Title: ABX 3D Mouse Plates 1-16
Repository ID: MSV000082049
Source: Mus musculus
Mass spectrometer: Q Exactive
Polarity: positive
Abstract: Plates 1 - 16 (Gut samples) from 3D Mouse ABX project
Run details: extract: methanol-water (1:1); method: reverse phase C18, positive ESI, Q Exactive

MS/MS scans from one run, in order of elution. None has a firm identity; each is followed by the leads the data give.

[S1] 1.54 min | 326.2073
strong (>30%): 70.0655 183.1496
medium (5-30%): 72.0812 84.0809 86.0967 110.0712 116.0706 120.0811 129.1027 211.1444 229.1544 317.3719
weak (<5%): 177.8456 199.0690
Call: [M+H]+ of C16H27N3O4; a weak lead is Pro-Ile-Pro, CCC(C)C(NC(=O)C1CCCN1)C(=O)N1CCCC1C(=O)O or something close to it.
Ranked candidates for C16H27N3O4 [M+H]+: Pro-Ile-Pro, CCC(C)C(NC(=O)C1CCCN1)C(=O)N1CCCC1C(=O)O (0.39); Pro-Leu-Pro, CC(C)CC(NC(=O)C1CCCN1)C(=O)N1CCCC1C(=O)O (0.07); Ile-Pro-Pro, CCC(C)C(N)C(=O)N1CCCC1C(=O)N1CCCC1C(=O)O (0.04); none of these (0.50)

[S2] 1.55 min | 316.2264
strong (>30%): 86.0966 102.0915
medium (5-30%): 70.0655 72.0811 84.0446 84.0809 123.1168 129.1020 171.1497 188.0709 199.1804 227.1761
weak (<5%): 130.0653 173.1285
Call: Fragments with one fitting formula: 102.0915 C5H12NO+, 86.0966 C5H12N+, 72.0811 C4H10N+. Commonly read as 86.0966 (leucine or isoleucine immonium), though other structures fit. Tentative formulas, best first: C20H30NO2+ 0.27. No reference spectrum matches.

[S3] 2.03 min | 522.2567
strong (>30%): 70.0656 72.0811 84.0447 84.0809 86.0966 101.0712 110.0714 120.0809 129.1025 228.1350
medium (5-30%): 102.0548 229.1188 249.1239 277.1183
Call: Ion formula probably C24H36N5O8+. Another ion of the same compound would help confirm this.

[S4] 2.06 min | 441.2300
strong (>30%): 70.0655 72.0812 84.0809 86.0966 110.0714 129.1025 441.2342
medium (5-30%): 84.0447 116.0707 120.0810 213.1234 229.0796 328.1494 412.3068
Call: Ion formula probably C18H34N4NaO7+.

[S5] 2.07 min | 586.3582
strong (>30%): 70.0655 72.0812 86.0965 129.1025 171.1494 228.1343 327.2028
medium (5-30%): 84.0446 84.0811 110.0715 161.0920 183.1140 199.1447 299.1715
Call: Ion formula probably C26H48N7O8+.

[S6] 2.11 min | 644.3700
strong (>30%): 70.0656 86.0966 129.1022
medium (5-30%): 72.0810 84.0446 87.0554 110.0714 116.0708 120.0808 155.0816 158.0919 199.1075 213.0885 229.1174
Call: C27H50N9O9+; most likely C27H49N9O9 as [M+H]+. No structure assigned. A better scan would help confirm this.

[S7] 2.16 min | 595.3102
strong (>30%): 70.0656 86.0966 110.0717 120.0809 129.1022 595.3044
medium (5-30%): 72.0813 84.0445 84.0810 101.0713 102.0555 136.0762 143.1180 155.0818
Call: Fragments with one fitting formula: 110.0717 C5H8N3+, 86.0966 C5H12N+, 70.0656 C4H8N+. Commonly read as 110.0717 (histidine immonium), 86.0966 (leucine or isoleucine immonium), 70.0656 (proline immonium), though other structures fit. No formula scored well. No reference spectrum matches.

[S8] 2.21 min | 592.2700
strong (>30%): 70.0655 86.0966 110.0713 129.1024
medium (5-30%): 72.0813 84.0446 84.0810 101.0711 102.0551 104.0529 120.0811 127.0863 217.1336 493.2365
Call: Fragments with one fitting formula: 110.0713 C5H8N3+, 86.0966 C5H12N+, 70.0655 C4H8N+. Commonly read as 110.0713 (histidine immonium), 86.0966 (leucine or isoleucine immonium), 70.0655 (proline immonium), though other structures fit. No formula scored well. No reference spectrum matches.

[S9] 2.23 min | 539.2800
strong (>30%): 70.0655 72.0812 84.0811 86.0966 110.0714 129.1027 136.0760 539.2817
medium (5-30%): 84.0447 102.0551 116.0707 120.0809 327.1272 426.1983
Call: Ion formula probably C24H39N6O8+. Another ion of the same compound would help confirm this.

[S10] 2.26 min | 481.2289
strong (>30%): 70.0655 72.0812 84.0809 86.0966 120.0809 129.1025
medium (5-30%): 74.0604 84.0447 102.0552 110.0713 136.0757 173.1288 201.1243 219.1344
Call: C22H33N4O8+; most likely C22H32N4O8 as [M+H]+. No structure assigned. Class: Polypeptides. A better scan would help confirm this.
Ranked candidates for C22H32N4O8 [M+H]+: CC(C)CC(NC(=O)C(N)CC(=O)O)C(=O)NC(Cc1ccc(O)cc1)C(=O)NC(C)C(=O)O (in silico) (0.07); CCC(C)C(NC(=O)C(N)CC(=O)O)C(=O)NC(Cc1ccc(O)cc1)C(=O)NC(C)C(=O)O (in silico) (0.03); none of these (0.90)

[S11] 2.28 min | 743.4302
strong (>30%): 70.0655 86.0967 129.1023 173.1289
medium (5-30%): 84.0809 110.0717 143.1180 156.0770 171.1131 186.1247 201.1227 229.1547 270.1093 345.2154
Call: Fragments with one fitting formula: 173.1289 C8H17N2O2+, 86.0967 C5H12N+, 70.0655 C4H8N+. Commonly read as 86.0967 (leucine or isoleucine immonium), 70.0655 (proline immonium), though other structures fit. No formula scored well. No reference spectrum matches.

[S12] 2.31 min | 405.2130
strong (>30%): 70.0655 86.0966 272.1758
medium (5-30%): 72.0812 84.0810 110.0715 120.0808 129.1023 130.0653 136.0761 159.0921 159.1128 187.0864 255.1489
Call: [M+H]+ of C20H28N4O5; a weak lead is CCC(C)C(NC(=O)C(N)Cc1c[nH]c2ccccc12)C(=O)NC(CO)C(=O)O or something close to it. Class: Polypeptides.
Ranked candidates for C20H28N4O5 [M+H]+: CCC(C)C(NC(=O)C(N)Cc1c[nH]c2ccccc12)C(=O)NC(CO)C(=O)O (0.15); CC(C)CC(NC(=O)C(N)Cc1c[nH]c2ccccc12)C(=O)NC(CO)C(=O)O (0.05); none of these (0.80)

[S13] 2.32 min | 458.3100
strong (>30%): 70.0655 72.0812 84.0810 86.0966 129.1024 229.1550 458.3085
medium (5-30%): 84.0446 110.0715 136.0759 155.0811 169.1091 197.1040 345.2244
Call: Ion formula probably C20H40N7O5+.

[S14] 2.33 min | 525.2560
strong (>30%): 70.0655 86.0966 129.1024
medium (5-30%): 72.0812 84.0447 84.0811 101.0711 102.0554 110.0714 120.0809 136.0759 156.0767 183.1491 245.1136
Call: Fragments with one fitting formula: 86.0966 C5H12N+, 84.0811 C5H10N+, 70.0655 C4H8N+. Commonly read as 86.0966 (leucine or isoleucine immonium), 84.0811 (lysine or pipecolate immonium), 70.0655 (proline immonium), though other structures fit. Tentative formulas, best first: C24H37N4O9+ 0.14. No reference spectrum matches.

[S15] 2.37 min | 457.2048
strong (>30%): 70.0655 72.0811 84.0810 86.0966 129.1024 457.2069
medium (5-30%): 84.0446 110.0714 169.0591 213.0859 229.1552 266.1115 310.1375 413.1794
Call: Fragments with one fitting formula: 86.0966 C5H12N+, 72.0811 C4H10N+, 70.0655 C4H8N+. Commonly read as 86.0966 (leucine or isoleucine immonium), 70.0655 (proline immonium), though other structures fit. Tentative formulas, best first: C18H29N6O8+ 0.08. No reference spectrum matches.

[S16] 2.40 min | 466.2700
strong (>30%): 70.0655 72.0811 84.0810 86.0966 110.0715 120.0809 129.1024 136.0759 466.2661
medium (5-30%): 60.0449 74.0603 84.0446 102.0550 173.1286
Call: Fragments with one fitting formula: 86.0966 C5H12N+, 72.0811 C4H10N+, 70.0655 C4H8N+. Commonly read as 86.0966 (leucine or isoleucine immonium), 70.0655 (proline immonium), though other structures fit. Tentative formulas, best first: C27H36N3O4+ 0.67. Top candidate: [M+H]+ of C27H35N3O4. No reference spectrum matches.

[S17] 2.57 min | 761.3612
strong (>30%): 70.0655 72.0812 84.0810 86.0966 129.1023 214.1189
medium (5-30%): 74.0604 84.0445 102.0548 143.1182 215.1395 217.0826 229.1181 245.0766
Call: Fragments with one fitting formula: 86.0966 C5H12N+, 72.0812 C4H10N+, 70.0655 C4H8N+. Commonly read as 86.0966 (leucine or isoleucine immonium), 70.0655 (proline immonium), though other structures fit. No formula scored well. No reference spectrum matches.

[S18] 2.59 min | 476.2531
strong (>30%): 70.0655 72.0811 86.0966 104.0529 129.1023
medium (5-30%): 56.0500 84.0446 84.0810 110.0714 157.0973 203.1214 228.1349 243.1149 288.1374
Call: Ion formula probably C20H38N5O6S+.

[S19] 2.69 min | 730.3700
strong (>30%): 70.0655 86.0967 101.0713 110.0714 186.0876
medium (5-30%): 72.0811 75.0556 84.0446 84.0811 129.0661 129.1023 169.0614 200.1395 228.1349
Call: Fragments with one fitting formula: 110.0714 C5H8N3+, 86.0967 C5H12N+, 70.0655 C4H8N+. Commonly read as 110.0714 (histidine immonium), 86.0967 (leucine or isoleucine immonium), 70.0655 (proline immonium), though other structures fit. Tentative formulas, best first: C41H52N3O9+ 0.10. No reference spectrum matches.

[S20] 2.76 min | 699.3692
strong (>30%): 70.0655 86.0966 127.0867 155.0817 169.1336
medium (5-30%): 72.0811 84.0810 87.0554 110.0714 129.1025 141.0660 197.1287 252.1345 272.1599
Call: Fragments with one fitting formula: 127.0867 C6H11N2O+, 86.0966 C5H12N+, 70.0655 C4H8N+. Commonly read as 86.0966 (leucine or isoleucine immonium), 70.0655 (proline immonium), though other structures fit. No formula scored well. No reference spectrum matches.

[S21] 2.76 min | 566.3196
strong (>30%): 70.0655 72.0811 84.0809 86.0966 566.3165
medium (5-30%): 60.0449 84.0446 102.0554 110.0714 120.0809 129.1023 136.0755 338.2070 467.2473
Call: Fragments with one fitting formula: 86.0966 C5H12N+, 72.0811 C4H10N+, 70.0655 C4H8N+. Commonly read as 86.0966 (leucine or isoleucine immonium), 70.0655 (proline immonium), though other structures fit. Tentative formulas, best first: C25H49N3O9P+ 0.23; C27H44N5O8+ 0.14. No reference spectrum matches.

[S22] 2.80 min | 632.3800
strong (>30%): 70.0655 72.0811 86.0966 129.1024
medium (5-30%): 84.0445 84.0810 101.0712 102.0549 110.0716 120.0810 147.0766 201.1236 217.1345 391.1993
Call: C31H50N7O7+; most likely C31H49N7O7 as [M+H]+. No structure assigned. Class: Polypeptides. A better scan would help confirm this.

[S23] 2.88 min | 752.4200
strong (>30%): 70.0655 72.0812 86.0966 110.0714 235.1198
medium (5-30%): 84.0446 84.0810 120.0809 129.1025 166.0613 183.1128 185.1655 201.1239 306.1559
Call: Fragments with one fitting formula: 86.0966 C5H12N+, 72.0812 C4H10N+, 70.0655 C4H8N+. Commonly read as 86.0966 (leucine or isoleucine immonium), 70.0655 (proline immonium), though other structures fit. No formula scored well. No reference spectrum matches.

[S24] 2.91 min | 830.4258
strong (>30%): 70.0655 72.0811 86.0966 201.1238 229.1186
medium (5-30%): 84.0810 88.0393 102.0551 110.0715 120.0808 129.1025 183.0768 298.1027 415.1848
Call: Fragments with one fitting formula: 86.0966 C5H12N+, 72.0811 C4H10N+, 70.0655 C4H8N+. Commonly read as 86.0966 (leucine or isoleucine immonium), 70.0655 (proline immonium), though other structures fit. No formula scored well. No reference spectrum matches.

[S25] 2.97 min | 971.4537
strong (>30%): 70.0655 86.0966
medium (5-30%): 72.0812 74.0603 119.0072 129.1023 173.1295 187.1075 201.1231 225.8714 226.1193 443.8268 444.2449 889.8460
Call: Ion formula probably C40H68N8NaO18+. Another ion of the same compound would help confirm this.

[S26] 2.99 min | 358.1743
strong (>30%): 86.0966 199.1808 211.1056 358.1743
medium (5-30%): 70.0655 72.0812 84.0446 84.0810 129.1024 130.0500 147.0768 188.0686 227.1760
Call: Ion formula probably C17H25N3NaO4+.
Ranked candidates for C17H25N3O4 [M+Na]+: Leu-Gly-Phe, CC(C)CC(N)C(=O)NCC(=O)NC(Cc1ccccc1)C(=O)O (0.07); Ile-Gly-Phe, CCC(C)C(N)C(=O)NCC(=O)NC(Cc1ccccc1)C(=O)O (0.05); Gly-Leu-Phe, CC(C)CC(NC(=O)CN)C(=O)NC(Cc1ccccc1)C(=O)O (0.03); none of these (0.85)

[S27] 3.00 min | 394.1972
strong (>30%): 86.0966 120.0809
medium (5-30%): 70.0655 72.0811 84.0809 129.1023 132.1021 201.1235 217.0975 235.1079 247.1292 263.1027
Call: C19H28N3O6+; most likely C19H27N3O6 as [M+H]+. No structure assigned. Class: Polypeptides.
Ranked candidates for C19H27N3O6 [M+H]+: Phe-Asp-Ile, CCC(C)C(NC(=O)C(CC(=O)O)NC(=O)C(N)Cc1ccccc1)C(=O)O (0.19); Phe-Asp-Leu, CC(C)CC(NC(=O)C(CC(=O)O)NC(=O)C(N)Cc1ccccc1)C(=O)O (0.13); none of these (0.68)

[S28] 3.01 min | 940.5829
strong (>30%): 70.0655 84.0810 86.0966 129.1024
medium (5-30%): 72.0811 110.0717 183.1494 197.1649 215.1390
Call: C43H78N11O12+; most likely C43H77N11O12 as [M+H]+. No structure assigned.

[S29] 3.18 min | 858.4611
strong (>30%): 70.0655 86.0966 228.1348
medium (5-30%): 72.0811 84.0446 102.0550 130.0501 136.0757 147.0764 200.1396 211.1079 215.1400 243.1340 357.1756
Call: Fragments with one fitting formula: 147.0764 C5H11N2O3+, 86.0966 C5H12N+, 70.0655 C4H8N+. Commonly read as 86.0966 (leucine or isoleucine immonium), 70.0655 (proline immonium), though other structures fit. No formula scored well. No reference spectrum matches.
